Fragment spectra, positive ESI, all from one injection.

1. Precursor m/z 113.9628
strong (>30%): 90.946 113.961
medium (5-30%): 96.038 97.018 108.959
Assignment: Likely inorganic or metal-containing ion. This scan alone may not settle the call. (p = 0.71). Observed at 1.2 min.

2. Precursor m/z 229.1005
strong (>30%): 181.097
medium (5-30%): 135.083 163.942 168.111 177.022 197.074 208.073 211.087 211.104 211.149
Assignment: Precursor loses CH4O to 197.074, CH4S to 181.097. Candidate ion formulas, none certain: C10H17N2O2S+ (52% of fragment height). If C10H17N2O2S+: fragment formulas: 211.087 C10H15N2OS+, 197.074 C9H13N2OS+, 181.097 C9H13N2O2+, 135.083 C6H15OS+. Observed at 2.7 min.

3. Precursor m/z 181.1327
strong (>30%): 153.138 [C9H17N2+] 181.135 [C10H17N2O+ precursor]
medium (5-30%): 86.943 97.074 113.950 124.040 141.957 145.054 154.061 155.119 [C8H15N2O+]
Assignment: Best ion formula, uncertain: C10H17N2O+. (p = 0.60). Observed at 3.2 min.

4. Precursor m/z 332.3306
strong (>30%): 91.053 [C7H7+] 332.334 [C23H42N+ precursor]
medium (5-30%): 98.970 158.996 227.079 242.274 271.098 303.124
weak (<5%): 217.081 309.207
Assignment: [M]+ of C23H42N; a weak lead is Benzyl-dimethyl-tetradecylammonium, CCCCCCCCCCCCCC[N+](C)(C)Cc1ccccc1 or something close to it. (p = 0.57). Observed at 4.9 min.
Structure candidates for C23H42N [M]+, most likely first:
  Benzyl-dimethyl-tetradecylammonium, CCCCCCCCCCCCCC[N+](C)(C)Cc1ccccc1 57%
  other 43%

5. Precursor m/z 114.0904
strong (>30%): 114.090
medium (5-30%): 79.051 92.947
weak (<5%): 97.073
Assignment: Ion formula C6H12NO+; adduct and structure open. This scan alone may not settle the call. Observed at 9.8 min.

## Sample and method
MS platform: maXis 4G
Run type: blank
Project: AMG Bloom Attack
Repository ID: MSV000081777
